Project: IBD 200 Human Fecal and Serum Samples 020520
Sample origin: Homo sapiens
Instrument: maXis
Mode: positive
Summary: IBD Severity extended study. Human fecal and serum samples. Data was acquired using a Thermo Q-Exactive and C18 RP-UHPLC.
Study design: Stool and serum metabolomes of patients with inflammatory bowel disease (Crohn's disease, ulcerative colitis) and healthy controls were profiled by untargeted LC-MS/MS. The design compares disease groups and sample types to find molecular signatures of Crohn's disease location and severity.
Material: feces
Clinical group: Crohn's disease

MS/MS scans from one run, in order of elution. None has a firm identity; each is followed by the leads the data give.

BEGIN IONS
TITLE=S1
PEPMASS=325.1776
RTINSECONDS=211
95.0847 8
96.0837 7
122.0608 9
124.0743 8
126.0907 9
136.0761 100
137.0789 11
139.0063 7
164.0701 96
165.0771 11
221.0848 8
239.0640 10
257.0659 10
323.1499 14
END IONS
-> Ion formula probably C16H25N2O5+. The call may need more than this one scan.
Assigned peaks: 239.0640 = C10H11N2O5+ (loss of C6H14) | 165.0771 = C6H13O5+ | 164.0701 = C9H10NO2+ | 136.0761 = C8H10NO+ | 126.0907 = C7H12NO+ | 124.0743 = C7H10NO+ | 122.0608 = C7H8NO+ | 95.0847 = C7H11+

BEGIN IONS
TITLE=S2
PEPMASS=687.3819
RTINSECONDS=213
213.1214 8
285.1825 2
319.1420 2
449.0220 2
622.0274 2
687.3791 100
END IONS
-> Ion formula probably C29H60NaO16+. Another ion of the same compound would help confirm this.

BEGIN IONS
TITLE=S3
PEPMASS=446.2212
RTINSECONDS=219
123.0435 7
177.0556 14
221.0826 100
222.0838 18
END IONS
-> Ion formula probably C24H32NO7+.
Assigned peaks: 221.0826 = C12H13O4+ | 177.0556 = C10H9O3+ | 123.0435 = C7H7O2+

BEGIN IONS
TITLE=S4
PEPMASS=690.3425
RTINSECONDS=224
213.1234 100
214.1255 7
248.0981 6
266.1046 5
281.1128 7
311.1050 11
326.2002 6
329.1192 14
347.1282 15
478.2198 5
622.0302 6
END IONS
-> Ion formula probably C30H49N7NaO10+. Another ion of the same compound would help confirm this.

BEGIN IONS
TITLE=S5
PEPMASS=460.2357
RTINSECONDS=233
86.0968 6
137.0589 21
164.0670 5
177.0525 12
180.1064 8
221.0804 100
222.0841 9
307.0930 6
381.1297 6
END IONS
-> Ion formula probably C25H34NO7+.
Ranked candidates for C25H34NO7 [M]+: COc1cc(CC(CO)Oc2ccc(C=CC(=O)OCC[N+](C)(C)C)cc2OC)ccc1O (in silico) 0.11 | not listed 0.89
Assigned peaks: 221.0804 = C12H13O4+ | 137.0589 = C8H9O2+ | 86.0968 = C5H12N+

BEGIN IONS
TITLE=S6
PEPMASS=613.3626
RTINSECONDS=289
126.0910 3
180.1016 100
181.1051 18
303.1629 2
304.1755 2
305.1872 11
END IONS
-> Ion formula probably C33H49N4O7+. A better scan would help confirm this.
Assigned peaks: 180.1016 = C10H14NO2+

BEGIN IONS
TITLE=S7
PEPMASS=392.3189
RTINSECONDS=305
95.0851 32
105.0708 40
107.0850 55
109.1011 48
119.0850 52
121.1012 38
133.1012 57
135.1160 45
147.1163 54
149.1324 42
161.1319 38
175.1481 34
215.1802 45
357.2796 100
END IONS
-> Ion formula probably C24H42NO3+. A better scan would help confirm this.
Ranked candidates for C24H41NO3 [M+H]+: CC(CCC(=O)O)C1CCC2C3C(O)CC4CC(N)CCC4(C)C3CCC12C 0.10 | CC(CCC(=O)O)C1CCC2C3CCC4CC(N)CCC4(C)C3CC(O)C12C 0.06 | not listed 0.84
Assigned peaks: 357.2796 = C24H37O2+ (loss of H2O + NH3) | 215.1802 = C16H23+ | 175.1481 = C13H19+ | 161.1319 = C12H17+ | 149.1324 = C11H17+ | 147.1163 = C11H15+ | 135.1160 = C10H15+ | 133.1012 = C10H13+ | 121.1012 = C9H13+ | 119.0850 = C9H11+ | 109.1011 = C8H13+ | 107.0850 = C8H11+ | 105.0708 = C8H9+ | 95.0851 = C7H11+

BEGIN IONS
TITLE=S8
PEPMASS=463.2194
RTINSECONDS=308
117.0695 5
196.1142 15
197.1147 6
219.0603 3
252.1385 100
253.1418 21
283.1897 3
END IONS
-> Likely desmethyl loperamide, CNC(=O)C(CCN1CCC(O)(c2ccc(Cl)cc2)CC1)(c1ccccc1)c1ccccc1 (C28H31ClN2O2, [M+H]+). A better scan would help confirm this.
Ranked candidates for C28H31ClN2O2 [M+H]+: desmethyl loperamide, CNC(=O)C(CCN1CCC(O)(c2ccc(Cl)cc2)CC1)(c1ccccc1)c1ccccc1 0.77 | not listed 0.23
Assigned peaks: 252.1385 = C17H18NO+ (*CCC(C(=O)NC)(c1ccccc1)c1ccccc1) | 196.1142 = C14H14N+ | 117.0695 = C9H9+

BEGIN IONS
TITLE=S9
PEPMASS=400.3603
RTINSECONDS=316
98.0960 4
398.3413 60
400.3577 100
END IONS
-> Ion formula probably C27H46NO+. A better scan would help confirm this.

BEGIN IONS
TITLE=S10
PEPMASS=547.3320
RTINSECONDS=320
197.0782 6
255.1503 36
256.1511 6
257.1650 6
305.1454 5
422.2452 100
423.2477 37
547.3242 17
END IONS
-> Ion C32H43N4O4+, likely [M+H]+ of C32H42N4O4; structure open. Class: Tetrapyrroles and derivatives.
Assigned peaks: 547.3242 = C32H43N4O4+ precursor | 257.1650 = C16H21N2O+ | 255.1503 = C16H19N2O+

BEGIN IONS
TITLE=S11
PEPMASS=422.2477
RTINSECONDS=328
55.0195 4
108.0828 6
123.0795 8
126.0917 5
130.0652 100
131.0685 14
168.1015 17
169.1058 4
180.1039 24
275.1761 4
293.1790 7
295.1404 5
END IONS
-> Ion C25H32N3O3+, likely [M+H]+ of C25H31N3O3; structure open.
Assigned peaks: 275.1761 = C16H23N2O2+ | 180.1039 = C10H14NO2+ | 168.1015 = C9H14NO2+ | 130.0652 = C9H8N+ | 126.0917 = C7H12NO+ | 123.0795 = C8H11O+ | 55.0195 = C3H3O+

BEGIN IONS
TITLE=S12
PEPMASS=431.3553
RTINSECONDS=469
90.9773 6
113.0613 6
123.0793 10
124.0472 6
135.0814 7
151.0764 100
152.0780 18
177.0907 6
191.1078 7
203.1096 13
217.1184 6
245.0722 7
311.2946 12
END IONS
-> Ion C28H47O3+, likely [M+H]+ of C28H46O3; structure open. Class: Prenol lipids.
Ranked candidates for C28H46O3 [M+H]+: Cc1c(O)cc2c(c1C)OC(C)(C(=O)CCC(C)CCCC(C)CCCC(C)C)CC2 (in silico) 0.08 | Cc1c(O)cc2c(c1C)OC(C)(CCCC(C)CCCC(C)CCCC(C)C)CC2=O 0.04 | not listed 0.88
Assigned peaks: 311.2946 = C20H39O2+ | 191.1078 = C12H15O2+ | 177.0907 = C11H13O2+ | 151.0764 = C9H11O2+ | 135.0814 = C9H11O+ | 123.0793 = C8H11O+ | 113.0613 = C6H9O2+

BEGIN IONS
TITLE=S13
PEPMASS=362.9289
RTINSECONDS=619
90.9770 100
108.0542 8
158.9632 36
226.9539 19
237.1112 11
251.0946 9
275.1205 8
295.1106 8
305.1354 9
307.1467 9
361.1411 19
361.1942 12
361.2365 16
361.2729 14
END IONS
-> Reads as inorganic or metal-containing ion. A better scan would help confirm this.

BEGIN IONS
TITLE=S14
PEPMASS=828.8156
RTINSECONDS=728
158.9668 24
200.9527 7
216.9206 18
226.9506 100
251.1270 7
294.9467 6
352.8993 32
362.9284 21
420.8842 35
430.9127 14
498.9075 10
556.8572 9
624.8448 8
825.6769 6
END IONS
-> Probably not a sample metabolite as such: salt cluster ion, C11H11O22ClNa13+.

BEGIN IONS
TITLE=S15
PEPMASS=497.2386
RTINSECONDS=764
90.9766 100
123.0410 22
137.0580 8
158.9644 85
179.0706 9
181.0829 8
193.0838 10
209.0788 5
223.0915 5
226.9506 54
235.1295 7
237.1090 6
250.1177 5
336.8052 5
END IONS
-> Probably not a sample metabolite as such: magnesium adduct ion, MgC18H39N3O11+.
